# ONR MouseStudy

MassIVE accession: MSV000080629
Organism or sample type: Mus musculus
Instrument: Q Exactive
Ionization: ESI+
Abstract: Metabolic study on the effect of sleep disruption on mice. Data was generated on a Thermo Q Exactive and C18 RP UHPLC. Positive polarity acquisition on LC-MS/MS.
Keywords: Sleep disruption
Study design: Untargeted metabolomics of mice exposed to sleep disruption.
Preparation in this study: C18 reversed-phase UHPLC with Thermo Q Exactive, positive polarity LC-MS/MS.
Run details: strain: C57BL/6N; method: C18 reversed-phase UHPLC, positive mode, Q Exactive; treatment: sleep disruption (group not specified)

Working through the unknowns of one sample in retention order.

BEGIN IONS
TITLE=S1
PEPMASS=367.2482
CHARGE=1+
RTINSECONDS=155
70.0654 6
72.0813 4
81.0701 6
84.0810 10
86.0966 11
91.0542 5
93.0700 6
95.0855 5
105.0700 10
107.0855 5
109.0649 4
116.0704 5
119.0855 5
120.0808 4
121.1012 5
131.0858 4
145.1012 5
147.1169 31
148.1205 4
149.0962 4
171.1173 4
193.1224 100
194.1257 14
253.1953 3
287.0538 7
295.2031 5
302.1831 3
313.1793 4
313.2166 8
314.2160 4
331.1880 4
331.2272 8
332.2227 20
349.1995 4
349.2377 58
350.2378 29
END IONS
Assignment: Mass differences fit H2O to 349.2377. Small ions: 147.1169 C11H15+, 121.1012 C9H13+, 107.0855 C8H11+, 105.0700 C8H9+, 93.0700 C7H9+, 91.0542 C7H7+, 86.0966 C5H12N+, 84.0810 C5H10N+, 81.0701 C6H9+, 70.0654 C4H8N+.

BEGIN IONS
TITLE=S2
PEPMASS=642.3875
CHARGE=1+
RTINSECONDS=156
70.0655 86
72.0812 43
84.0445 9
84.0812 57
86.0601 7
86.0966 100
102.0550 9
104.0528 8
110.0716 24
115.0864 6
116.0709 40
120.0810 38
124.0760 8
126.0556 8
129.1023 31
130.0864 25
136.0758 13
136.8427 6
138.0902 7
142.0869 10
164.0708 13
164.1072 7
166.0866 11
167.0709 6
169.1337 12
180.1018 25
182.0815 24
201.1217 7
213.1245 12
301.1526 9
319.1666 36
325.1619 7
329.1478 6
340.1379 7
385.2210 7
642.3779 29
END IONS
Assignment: Small ions: 142.0869 C7H12NO2+, 126.0556 C6H8NO2+, 120.0810 C8H10N+, 116.0709 C5H10NO2+, 115.0864 C5H11N2O+, 102.0550 C4H8NO2+, 86.0966 C5H12N+, 86.0601 C4H8NO+, 84.0812 C5H10N+, 84.0445 C4H6NO+, 72.0812 C4H10N+, 70.0655 C4H8N+.

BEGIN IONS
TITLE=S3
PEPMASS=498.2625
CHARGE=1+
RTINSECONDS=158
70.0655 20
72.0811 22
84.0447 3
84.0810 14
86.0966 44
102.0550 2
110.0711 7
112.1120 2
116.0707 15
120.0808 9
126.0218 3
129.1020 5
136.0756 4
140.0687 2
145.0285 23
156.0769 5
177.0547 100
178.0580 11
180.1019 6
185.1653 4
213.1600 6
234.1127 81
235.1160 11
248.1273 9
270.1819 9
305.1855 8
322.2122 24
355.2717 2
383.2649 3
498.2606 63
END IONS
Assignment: Tentatively COc1cc(C=CC(=O)NCCCCN(CCCN)C(=O)C=Cc2ccc(O)c(OC)c2)ccc1O or a related isomer (C27H35N3O6, [M+H]+). (p = 0.51).
Peak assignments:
498.2606 C27H36N3O6+ (precursor)
322.2122 C17H28N3O3+
305.1855 C17H25N2O3+
270.1819 C13H24N3O3+
248.1273 C14H18NO3+
234.1127 C13H16NO3+
213.1600 C11H21N2O2+
185.1653 C10H21N2O+
180.1019 C10H14NO2+
177.0547 C10H9O3+
156.0769 C6H10N3O2+
145.0285 C9H5O2+
136.0756 C8H10NO+
129.1020 C6H13N2O+
120.0808 C8H10N+
116.0707 C5H10NO2+
110.0711 C5H8N3+
86.0966 C5H12N+
84.0810 C5H10N+
72.0811 C4H10N+
70.0655 C4H8N+
Possible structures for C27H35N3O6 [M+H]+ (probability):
Di-feruloyl-spermidine, COc1cc(C=CC(=O)NCCCCNCCCNC(=O)C=Cc2ccc(O)c(OC)c2)ccc1O, p=0.12
COc1cc(C=CC(=O)NCCCN(CCCCN)C(=O)C=Cc2ccc(O)c(OC)c2)ccc1O, p=0.05
COc1cc(C=CC(=O)NCCCCN(CCCN)C(=O)C=Cc2ccc(O)c(OC)c2)ccc1O, p=0.04
not listed, p=0.79

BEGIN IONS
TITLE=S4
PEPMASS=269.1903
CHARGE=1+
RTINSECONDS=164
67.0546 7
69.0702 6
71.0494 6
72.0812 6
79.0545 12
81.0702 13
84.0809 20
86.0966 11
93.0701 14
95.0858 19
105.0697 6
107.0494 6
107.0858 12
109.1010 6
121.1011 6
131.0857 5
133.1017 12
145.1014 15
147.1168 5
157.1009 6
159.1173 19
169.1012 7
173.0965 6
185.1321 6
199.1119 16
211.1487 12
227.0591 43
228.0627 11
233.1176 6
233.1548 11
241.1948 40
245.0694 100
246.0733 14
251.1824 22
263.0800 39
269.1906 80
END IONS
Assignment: Mass differences fit CO to 241.1948. Small ions: 169.1012 C13H13+, 159.1173 C12H15+, 157.1009 C12H13+, 147.1168 C11H15+, 145.1014 C11H13+, 133.1017 C10H13+, 131.0857 C10H11+, 121.1011 C9H13+, 109.1010 C8H13+, 107.0858 C8H11+, 105.0697 C8H9+, 95.0858 C7H11+, 93.0701 C7H9+, 81.0702 C6H9+, 79.0545 C6H7+, 69.0702 C5H9+, 67.0546 C5H7+.

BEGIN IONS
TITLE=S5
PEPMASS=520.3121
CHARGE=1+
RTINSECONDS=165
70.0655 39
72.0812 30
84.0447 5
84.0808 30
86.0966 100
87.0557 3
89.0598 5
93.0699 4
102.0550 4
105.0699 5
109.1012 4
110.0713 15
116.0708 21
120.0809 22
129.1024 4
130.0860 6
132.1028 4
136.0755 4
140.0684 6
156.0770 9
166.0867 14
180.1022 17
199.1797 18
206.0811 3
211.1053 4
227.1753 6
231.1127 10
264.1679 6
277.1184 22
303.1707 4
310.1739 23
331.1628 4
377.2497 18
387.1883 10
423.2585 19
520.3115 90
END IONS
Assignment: Small ions: 120.0809 C8H10N+, 116.0708 C5H10NO2+, 89.0598 C4H9O2+, 86.0966 C5H12N+, 84.0808 C5H10N+, 84.0447 C4H6NO+, 72.0812 C4H10N+, 70.0655 C4H8N+.

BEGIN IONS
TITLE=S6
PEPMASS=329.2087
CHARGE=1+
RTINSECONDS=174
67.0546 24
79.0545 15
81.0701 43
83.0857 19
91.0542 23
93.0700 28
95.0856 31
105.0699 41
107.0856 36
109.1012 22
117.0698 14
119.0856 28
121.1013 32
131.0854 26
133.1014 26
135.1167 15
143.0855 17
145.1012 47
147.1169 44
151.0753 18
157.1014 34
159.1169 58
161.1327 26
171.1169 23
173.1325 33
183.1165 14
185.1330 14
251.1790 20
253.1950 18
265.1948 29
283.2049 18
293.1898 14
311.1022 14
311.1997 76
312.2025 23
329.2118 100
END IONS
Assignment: Mass differences fit H2O to 311.1997, CH2O2 to 283.2049, CH2O2 + H2O to 265.1948. Small ions: 173.1325 C13H17+, 161.1327 C12H17+, 159.1169 C12H15+, 147.1169 C11H15+, 145.1012 C11H13+, 143.0855 C11H11+, 135.1167 C10H15+, 133.1014 C10H13+, 131.0854 C10H11+, 121.1013 C9H13+, 119.0856 C9H11+, 117.0698 C9H9+, 109.1012 C8H13+, 107.0856 C8H11+, 105.0699 C8H9+, 95.0856 C7H11+, 93.0700 C7H9+, 91.0542 C7H7+, 83.0857 C6H11+, 81.0701 C6H9+, 79.0545 C6H7+, 67.0546 C5H7+.

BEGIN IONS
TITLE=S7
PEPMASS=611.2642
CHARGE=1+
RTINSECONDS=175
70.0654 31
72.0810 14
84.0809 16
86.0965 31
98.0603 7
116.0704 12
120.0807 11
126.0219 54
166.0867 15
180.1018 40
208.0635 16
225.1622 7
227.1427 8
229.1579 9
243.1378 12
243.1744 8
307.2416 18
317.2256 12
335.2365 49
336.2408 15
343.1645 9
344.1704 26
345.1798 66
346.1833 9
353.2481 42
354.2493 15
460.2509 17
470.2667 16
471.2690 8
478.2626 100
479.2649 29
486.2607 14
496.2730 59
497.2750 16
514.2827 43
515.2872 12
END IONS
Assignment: Ion formula probably C26H47N2O10S2+. (p = 0.62).
Peak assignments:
514.2827 C26H44NO7S+
496.2730 C23H46NO6S2+
460.2509 C22H38NO9+
243.1744 C17H23O+
243.1378 C16H19O2+
229.1579 C16H21O+
227.1427 C16H19O+
225.1622 C17H21+
208.0635 C7H14NO4S+
180.1018 C10H14NO2+
166.0867 C9H12NO2+
126.0219 C2H8NO3S+
120.0807 C8H10N+
116.0704 C5H10NO2+
98.0603 C5H8NO+
86.0965 C5H12N+
84.0809 C5H10N+
72.0810 C4H10N+
70.0654 C4H8N+
Possible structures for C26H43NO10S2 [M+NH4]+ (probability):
Taurocholenate sulfate, CC(C=CC(=O)NCCS(=O)(=O)O)C1CCC2C3C(O)CC4CC(OS(=O)(=O)O)CCC4(C)C3CC(O)C12C, p=0.39
CC(CCC(=O)NCCS(=O)(=O)O)C1CCC2C3C(O)C=C4CC(OS(=O)(=O)O)CCC4(C)C3CC(O)C12C, p=0.05
not listed, p=0.56

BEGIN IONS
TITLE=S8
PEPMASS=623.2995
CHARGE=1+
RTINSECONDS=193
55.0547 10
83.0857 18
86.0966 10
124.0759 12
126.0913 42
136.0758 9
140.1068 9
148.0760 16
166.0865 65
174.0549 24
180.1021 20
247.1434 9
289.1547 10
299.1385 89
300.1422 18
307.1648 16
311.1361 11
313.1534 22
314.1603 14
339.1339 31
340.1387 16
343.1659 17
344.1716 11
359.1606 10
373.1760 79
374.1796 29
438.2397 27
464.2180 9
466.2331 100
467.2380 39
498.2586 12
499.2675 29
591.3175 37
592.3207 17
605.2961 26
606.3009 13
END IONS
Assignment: Small ions: 86.0966 C5H12N+, 83.0857 C6H11+, 55.0547 C4H7+.

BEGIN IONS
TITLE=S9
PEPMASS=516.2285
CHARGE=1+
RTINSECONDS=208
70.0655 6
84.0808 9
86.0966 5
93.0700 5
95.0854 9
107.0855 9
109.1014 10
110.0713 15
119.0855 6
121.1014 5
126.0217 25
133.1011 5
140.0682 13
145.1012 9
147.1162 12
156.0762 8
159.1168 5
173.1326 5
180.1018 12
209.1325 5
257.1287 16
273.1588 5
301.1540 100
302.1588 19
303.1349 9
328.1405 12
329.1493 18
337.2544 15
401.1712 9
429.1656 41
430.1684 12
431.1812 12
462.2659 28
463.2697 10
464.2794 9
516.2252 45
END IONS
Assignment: Small ions: 173.1326 C13H17+, 156.0762 C6H10N3O2+, 147.1162 C11H15+, 145.1012 C11H13+, 133.1011 C10H13+, 119.0855 C9H11+, 109.1014 C8H13+, 107.0855 C8H11+, 95.0854 C7H11+, 86.0966 C5H12N+, 84.0808 C5H10N+, 70.0655 C4H8N+.

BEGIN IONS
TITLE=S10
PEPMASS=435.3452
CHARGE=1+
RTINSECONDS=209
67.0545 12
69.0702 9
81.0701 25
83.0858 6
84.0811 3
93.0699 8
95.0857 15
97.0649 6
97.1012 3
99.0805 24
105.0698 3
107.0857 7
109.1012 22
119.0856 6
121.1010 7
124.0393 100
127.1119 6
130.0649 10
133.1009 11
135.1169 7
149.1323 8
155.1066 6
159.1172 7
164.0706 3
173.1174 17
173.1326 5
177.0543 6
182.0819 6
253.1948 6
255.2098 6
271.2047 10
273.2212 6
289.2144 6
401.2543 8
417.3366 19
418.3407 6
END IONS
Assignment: Likely formula C27H46O4 ([M+H]+, ion C27H47O4+). Class: Steroids and steroid derivatives. (p = 0.78).
Peak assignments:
417.3366 C27H45O3+
289.2144 C19H29O2+
273.2212 C19H29O+
177.0543 C10H9O3+
173.1326 C13H17+
173.1174 C9H17O3+
159.1172 C12H15+
155.1066 C9H15O2+
149.1323 C11H17+
135.1169 C10H15+
133.1009 C10H13+
127.1119 C8H15O+
121.1010 C9H13+
119.0856 C9H11+
109.1012 C8H13+
107.0857 C8H11+
99.0805 C6H11O+
97.0649 C6H9O+
95.0857 C7H11+
93.0699 C7H9+
83.0858 C6H11+
81.0701 C6H9+
69.0702 C5H9+
67.0545 C5H7+

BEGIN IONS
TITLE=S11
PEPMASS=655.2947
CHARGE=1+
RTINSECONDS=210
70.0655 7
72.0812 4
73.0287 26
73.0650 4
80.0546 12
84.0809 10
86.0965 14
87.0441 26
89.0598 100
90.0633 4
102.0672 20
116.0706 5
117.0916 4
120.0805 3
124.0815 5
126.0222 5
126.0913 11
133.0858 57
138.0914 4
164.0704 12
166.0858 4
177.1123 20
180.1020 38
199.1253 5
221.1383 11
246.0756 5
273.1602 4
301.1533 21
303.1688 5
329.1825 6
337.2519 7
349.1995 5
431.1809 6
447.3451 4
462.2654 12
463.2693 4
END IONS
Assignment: Small ions: 116.0706 C5H10NO2+, 89.0598 C4H9O2+, 87.0441 C4H7O2+, 86.0965 C5H12N+, 84.0809 C5H10N+, 73.0287 C3H5O2+, 70.0655 C4H8N+.

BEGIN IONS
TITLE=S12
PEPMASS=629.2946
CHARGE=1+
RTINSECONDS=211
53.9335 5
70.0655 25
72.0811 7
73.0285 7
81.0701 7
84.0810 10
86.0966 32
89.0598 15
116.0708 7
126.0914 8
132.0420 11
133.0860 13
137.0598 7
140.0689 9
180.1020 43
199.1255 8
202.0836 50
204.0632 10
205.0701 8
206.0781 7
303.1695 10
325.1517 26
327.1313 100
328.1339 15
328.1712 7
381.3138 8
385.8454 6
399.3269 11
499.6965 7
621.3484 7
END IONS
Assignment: Likely formula C33H42N4O7 ([M+Na]+, ion C33H42N4NaO7+). Class: Tetrapyrroles and derivatives. Another ion of the same compound would help confirm this. (p = 0.83).
Peak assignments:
204.0632 C9H11NNaO3+
180.1020 C10H14NO2+
140.0689 C5H11NNaO2+
137.0598 C8H9O2+
132.0420 C6H7NNaO+
126.0914 C7H12NO+
116.0708 C5H10NO2+
86.0966 C5H12N+
84.0810 C5H10N+
81.0701 C6H9+
73.0285 C3H5O2+
72.0811 C4H10N+
70.0655 C4H8N+

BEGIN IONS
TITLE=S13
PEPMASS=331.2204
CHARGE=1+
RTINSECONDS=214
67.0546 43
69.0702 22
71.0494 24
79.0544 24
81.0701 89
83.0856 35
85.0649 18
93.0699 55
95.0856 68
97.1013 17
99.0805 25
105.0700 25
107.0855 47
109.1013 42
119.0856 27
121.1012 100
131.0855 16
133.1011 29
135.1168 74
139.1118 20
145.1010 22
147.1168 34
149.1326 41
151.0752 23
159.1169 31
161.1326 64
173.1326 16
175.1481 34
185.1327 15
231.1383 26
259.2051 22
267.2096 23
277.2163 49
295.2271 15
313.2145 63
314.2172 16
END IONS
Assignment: Small ions: 173.1326 C13H17+, 161.1326 C12H17+, 159.1169 C12H15+, 149.1326 C11H17+, 147.1168 C11H15+, 145.1010 C11H13+, 135.1168 C10H15+, 133.1011 C10H13+, 131.0855 C10H11+, 121.1012 C9H13+, 119.0856 C9H11+, 109.1013 C8H13+, 107.0855 C8H11+, 105.0700 C8H9+, 97.1013 C7H13+, 95.0856 C7H11+, 93.0699 C7H9+, 83.0856 C6H11+, 81.0701 C6H9+, 79.0544 C6H7+, 69.0702 C5H9+, 67.0546 C5H7+. Formula candidates: C16H31N2O5+, score 0.11.

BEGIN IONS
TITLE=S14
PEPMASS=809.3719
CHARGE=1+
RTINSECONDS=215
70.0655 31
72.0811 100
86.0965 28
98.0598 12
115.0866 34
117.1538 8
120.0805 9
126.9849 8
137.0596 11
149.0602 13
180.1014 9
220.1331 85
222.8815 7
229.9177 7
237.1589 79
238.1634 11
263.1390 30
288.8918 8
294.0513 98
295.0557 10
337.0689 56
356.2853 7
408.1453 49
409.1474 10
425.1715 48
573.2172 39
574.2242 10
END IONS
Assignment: Small ions: 120.0805 C8H10N+, 115.0866 C5H11N2O+, 86.0965 C5H12N+, 72.0811 C4H10N+, 70.0655 C4H8N+.

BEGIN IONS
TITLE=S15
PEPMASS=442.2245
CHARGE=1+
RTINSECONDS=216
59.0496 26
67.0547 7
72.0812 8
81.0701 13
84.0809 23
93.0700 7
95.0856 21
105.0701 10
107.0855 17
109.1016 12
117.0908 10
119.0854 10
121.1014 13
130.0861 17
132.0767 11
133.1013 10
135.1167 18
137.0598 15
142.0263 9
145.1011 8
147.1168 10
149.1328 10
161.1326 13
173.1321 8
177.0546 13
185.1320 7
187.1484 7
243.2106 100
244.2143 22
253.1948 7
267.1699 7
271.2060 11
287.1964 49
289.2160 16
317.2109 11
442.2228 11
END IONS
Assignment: Ion formula probably C22H36NO6S+. (p = 0.65).
Peak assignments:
442.2228 C22H36NO6S+ (precursor)
317.2109 C20H29O3+
289.2160 C19H29O2+
271.2060 C19H27O+
253.1948 C19H25+
243.2106 C18H27+
187.1484 C14H19+
185.1320 C14H17+
177.0546 C10H9O3+
173.1321 C13H17+
161.1326 C12H17+
149.1328 C11H17+
147.1168 C11H15+
145.1011 C11H13+
137.0598 C8H9O2+
135.1167 C10H15+
133.1013 C10H13+
130.0861 C6H12NO2+
121.1014 C9H13+
119.0854 C9H11+
117.0908 C6H13O2+
109.1016 C8H13+
107.0855 C8H11+
105.0701 C8H9+
95.0856 C7H11+
93.0700 C7H9+
84.0809 C5H10N+
81.0701 C6H9+
72.0812 C4H10N+
67.0547 C5H7+
59.0496 C3H7O+
